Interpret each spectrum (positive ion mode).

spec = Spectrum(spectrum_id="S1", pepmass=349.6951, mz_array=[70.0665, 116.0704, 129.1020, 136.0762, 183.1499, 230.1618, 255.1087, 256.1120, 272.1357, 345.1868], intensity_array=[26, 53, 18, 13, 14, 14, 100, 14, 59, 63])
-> Small ions: 116.0704 C5H10NO2+, 70.0665 C4H8N+. Possible markers: 70.0665 (proline immonium). Retention time: 3.2 min.

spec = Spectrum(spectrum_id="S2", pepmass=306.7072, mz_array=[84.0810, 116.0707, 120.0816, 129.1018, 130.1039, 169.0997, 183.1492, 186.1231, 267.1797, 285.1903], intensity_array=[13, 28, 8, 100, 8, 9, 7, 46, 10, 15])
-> Small ions: 84.0810 C5H10N+. Retention time: 3.2 min.

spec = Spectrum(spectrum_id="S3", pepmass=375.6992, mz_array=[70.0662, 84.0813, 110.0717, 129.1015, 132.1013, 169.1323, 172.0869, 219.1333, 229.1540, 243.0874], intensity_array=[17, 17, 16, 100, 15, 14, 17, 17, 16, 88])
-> Small ions: 84.0813 C5H10N+, 70.0662 C4H8N+. Possible markers: 84.0813 (lysine or pipecolate immonium), 70.0662 (proline immonium). Retention time: 3.3 min.

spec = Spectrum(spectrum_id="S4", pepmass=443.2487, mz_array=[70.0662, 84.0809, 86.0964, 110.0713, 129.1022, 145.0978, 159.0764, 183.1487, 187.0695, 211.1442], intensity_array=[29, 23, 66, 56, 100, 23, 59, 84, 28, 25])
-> Small ions: 86.0964 C5H12N+, 84.0809 C5H10N+, 70.0662 C4H8N+. Possible markers: 86.0964 (leucine or isoleucine immonium), 84.0809 (lysine or pipecolate immonium), 70.0662 (proline immonium). Retention time: 3.3 min.

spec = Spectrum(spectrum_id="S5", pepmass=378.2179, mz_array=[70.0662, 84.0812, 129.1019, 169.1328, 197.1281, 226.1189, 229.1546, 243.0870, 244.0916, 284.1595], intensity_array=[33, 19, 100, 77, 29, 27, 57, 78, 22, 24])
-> Small ions: 84.0812 C5H10N+, 70.0662 C4H8N+. Possible markers: 84.0812 (lysine or pipecolate immonium), 70.0662 (proline immonium). Retention time: 3.3 min.

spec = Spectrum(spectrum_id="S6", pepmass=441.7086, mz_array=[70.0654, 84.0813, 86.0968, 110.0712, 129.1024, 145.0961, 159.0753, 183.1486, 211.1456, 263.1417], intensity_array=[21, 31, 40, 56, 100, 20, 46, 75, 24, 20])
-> Small ions: 86.0968 C5H12N+, 84.0813 C5H10N+, 70.0654 C4H8N+. Possible markers: 86.0968 (leucine or isoleucine immonium), 84.0813 (lysine or pipecolate immonium), 70.0654 (proline immonium). Retention time: 3.3 min.

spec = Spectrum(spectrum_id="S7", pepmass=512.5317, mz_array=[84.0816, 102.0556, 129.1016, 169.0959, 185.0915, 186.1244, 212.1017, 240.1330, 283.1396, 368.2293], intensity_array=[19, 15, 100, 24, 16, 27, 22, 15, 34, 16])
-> Small ions: 102.0556 C4H8NO2+, 84.0816 C5H10N+. Possible markers: 84.0816 (lysine or pipecolate immonium). Retention time: 3.3 min.

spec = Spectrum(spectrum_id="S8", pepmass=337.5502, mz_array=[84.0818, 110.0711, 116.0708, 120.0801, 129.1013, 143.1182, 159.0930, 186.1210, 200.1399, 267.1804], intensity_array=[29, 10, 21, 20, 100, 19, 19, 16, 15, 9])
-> Small ions: 116.0708 C5H10NO2+, 84.0818 C5H10N+. Possible markers: 84.0818 (lysine or pipecolate immonium). Retention time: 3.3 min.

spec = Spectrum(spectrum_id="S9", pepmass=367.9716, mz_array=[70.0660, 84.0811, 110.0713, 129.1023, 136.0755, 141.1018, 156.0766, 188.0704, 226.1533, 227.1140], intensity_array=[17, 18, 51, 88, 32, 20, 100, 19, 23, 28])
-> Small ions: 84.0811 C5H10N+, 70.0660 C4H8N+. Possible markers: 84.0811 (lysine or pipecolate immonium), 70.0660 (proline immonium). Retention time: 3.3 min.

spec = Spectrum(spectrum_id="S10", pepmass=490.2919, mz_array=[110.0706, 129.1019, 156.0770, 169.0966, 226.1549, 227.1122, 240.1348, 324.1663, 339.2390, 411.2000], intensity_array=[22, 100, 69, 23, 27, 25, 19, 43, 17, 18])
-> Ranked ion formulas (unconfirmed): C23H44N3O6S+ (85% of fragment height). Retention time: 3.3 min.

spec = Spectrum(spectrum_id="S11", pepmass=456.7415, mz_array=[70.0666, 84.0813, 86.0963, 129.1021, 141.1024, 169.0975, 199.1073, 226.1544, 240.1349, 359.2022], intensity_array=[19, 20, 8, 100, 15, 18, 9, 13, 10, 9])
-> Small ions: 86.0963 C5H12N+, 84.0813 C5H10N+, 70.0666 C4H8N+. Possible markers: 84.0813 (lysine or pipecolate immonium), 70.0666 (proline immonium). Retention time: 3.3 min.

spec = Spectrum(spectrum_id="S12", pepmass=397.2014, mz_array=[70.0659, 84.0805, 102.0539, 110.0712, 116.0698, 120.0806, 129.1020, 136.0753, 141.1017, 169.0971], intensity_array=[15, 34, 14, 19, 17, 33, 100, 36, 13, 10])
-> Small ions: 116.0698 C5H10NO2+, 102.0539 C4H8NO2+, 84.0805 C5H10N+, 70.0659 C4H8N+. Possible markers: 84.0805 (lysine or pipecolate immonium), 70.0659 (proline immonium). Retention time: 3.3 min.

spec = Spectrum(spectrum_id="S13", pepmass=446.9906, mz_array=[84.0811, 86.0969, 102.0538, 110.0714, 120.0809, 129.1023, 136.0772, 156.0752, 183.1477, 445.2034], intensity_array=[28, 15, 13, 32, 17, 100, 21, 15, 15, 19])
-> Small ions: 102.0538 C4H8NO2+, 86.0969 C5H12N+, 84.0811 C5H10N+. Possible markers: 84.0811 (lysine or pipecolate immonium). Retention time: 3.3 min.

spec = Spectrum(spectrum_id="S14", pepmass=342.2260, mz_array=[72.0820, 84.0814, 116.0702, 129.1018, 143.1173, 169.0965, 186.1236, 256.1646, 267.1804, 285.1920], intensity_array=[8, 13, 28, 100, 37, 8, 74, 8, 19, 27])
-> Small ions: 116.0702 C5H10NO2+, 84.0814 C5H10N+, 72.0820 C4H10N+. Retention time: 3.4 min.

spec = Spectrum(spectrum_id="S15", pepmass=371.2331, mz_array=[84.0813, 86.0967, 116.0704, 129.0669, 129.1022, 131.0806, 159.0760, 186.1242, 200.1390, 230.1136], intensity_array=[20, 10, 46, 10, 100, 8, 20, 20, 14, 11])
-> Small ions: 116.0704 C5H10NO2+, 86.0967 C5H12N+, 84.0813 C5H10N+. Possible markers: 84.0813 (lysine or pipecolate immonium). Ranked ion formulas (unconfirmed): C22H31N2O3+ (88% of fragment height). Retention time: 3.4 min.

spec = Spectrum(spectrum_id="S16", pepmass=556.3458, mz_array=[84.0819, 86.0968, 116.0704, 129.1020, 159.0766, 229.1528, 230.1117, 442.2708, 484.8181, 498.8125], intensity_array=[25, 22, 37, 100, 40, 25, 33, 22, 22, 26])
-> Small ions: 116.0704 C5H10NO2+, 86.0968 C5H12N+, 84.0819 C5H10N+. Possible markers: 86.0968 (leucine or isoleucine immonium), 84.0819 (lysine or pipecolate immonium). Retention time: 3.4 min.

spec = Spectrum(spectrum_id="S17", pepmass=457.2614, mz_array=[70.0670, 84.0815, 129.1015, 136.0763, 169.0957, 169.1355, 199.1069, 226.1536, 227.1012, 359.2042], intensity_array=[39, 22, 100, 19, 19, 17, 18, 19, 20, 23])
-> Best ion formula, uncertain: C21H37N4O7+. This spectrum alone may not be enough to confirm it. Retention time: 3.4 min.
Peaks: 84.0815 C5H10N+ | 129.1015 C6H13N2O+ | 136.0763 C8H10NO+ | 169.0957 C8H13N2O2+ | 199.1069 C9H15N2O3+ | 226.1536 C11H20N3O2+ | 227.1012 C10H15N2O4+

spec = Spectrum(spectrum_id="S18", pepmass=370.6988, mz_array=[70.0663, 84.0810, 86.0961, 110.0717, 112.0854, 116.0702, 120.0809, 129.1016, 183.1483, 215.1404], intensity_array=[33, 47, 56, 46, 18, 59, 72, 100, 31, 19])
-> Small ions: 116.0702 C5H10NO2+, 86.0961 C5H12N+, 84.0810 C5H10N+, 70.0663 C4H8N+. Possible markers: 86.0961 (leucine or isoleucine immonium), 84.0810 (lysine or pipecolate immonium), 70.0663 (proline immonium). Retention time: 3.4 min.

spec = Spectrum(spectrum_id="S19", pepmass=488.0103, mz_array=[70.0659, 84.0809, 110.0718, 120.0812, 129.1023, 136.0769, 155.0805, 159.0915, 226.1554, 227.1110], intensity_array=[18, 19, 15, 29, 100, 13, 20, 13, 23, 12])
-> Small ions: 84.0809 C5H10N+, 70.0659 C4H8N+. Possible markers: 84.0809 (lysine or pipecolate immonium), 70.0659 (proline immonium). Retention time: 3.4 min.

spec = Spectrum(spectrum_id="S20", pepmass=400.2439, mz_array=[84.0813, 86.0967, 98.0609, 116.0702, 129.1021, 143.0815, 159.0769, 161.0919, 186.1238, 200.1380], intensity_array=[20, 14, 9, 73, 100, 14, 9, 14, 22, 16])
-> Small ions: 116.0702 C5H10NO2+, 86.0967 C5H12N+, 84.0813 C5H10N+. Possible markers: 84.0813 (lysine or pipecolate immonium). Retention time: 3.4 min.

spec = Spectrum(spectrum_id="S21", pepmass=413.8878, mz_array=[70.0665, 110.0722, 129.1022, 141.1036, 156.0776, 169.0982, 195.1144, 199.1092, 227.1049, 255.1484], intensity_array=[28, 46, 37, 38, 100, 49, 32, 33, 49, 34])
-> Small ions: 141.1036 C7H13N2O+, 70.0665 C4H8N+. Possible markers: 70.0665 (proline immonium). Retention time: 3.4 min.

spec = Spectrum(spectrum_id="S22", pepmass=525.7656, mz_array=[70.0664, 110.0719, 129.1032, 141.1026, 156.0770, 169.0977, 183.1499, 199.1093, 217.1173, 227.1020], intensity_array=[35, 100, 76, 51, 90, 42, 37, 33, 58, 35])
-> Small ions: 70.0664 C4H8N+. Possible markers: 70.0664 (proline immonium). Retention time: 3.4 min.

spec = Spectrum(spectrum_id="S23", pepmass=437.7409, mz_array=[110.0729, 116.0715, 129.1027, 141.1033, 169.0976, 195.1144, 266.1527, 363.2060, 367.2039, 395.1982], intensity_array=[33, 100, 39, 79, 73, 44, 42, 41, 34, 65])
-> Small ions: 141.1033 C7H13N2O+, 116.0715 C5H10NO2+. Retention time: 3.5 min.

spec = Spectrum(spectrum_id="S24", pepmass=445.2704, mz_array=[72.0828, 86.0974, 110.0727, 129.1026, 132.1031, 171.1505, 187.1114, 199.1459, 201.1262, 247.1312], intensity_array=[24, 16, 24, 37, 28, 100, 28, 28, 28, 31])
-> Small ions: 171.1505 C9H19N2O+, 132.1031 C6H14NO2+, 86.0974 C5H12N+. Possible markers: 86.0974 (leucine or isoleucine immonium). Retention time: 3.5 min.

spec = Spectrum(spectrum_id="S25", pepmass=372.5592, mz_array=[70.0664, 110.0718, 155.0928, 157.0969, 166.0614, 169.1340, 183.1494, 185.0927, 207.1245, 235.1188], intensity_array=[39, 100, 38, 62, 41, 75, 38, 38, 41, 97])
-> Small ions: 70.0664 C4H8N+. Possible markers: 70.0664 (proline immonium). Retention time: 3.5 min.

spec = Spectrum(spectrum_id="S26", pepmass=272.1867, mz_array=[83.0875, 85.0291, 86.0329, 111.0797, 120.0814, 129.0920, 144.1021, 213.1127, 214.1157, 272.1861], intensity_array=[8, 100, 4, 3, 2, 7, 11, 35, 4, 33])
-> A weak lead: CAR 7:1, C14H25NO4, [M+H]+. Retention time: 3.5 min.
Peaks: 85.0291 C4H5O2+ (loss of C10H21NO2) | 129.0920 C7H13O2+ (loss of C7H13NO2) | 144.1021 C7H14NO2+ (loss of C7H12O2) | 213.1127 C11H17O4+ (loss of C3H9N) | 272.1861 C14H26NO4+ precursor

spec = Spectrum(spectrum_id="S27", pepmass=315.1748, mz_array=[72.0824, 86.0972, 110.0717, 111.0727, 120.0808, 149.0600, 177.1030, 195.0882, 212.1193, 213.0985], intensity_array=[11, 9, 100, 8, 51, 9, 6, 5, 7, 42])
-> Small ions: 86.0972 C5H12N+, 72.0824 C4H10N+. Retention time: 3.5 min.

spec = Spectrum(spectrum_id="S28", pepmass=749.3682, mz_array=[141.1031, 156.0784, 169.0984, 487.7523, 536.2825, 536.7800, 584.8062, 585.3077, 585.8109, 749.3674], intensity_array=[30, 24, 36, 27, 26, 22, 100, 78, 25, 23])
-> No confident match or formula. Retention time: 3.5 min.

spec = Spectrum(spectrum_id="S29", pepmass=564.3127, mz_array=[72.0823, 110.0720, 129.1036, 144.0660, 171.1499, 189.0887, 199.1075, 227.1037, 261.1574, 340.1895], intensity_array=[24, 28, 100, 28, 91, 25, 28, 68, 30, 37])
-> Small ions: 129.1036 C6H13N2O+, 72.0823 C4H10N+. Retention time: 3.5 min.

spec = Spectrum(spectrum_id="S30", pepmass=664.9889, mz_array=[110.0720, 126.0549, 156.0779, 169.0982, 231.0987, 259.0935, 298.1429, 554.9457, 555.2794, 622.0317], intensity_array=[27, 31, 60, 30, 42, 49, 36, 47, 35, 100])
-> No annotation. Retention time: 3.5 min.

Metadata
Source given for the study: food metagenome
MS platform: maXis
Preparation in this study: Food samples extracted and analysed by untargeted LC-MS/MS on a Bruker maXis qTOF; injection volume and dilution vary between runs.
Sample: material: Chuck_roast_raw
Study: Qemistree Food data set with inputs
MassIVE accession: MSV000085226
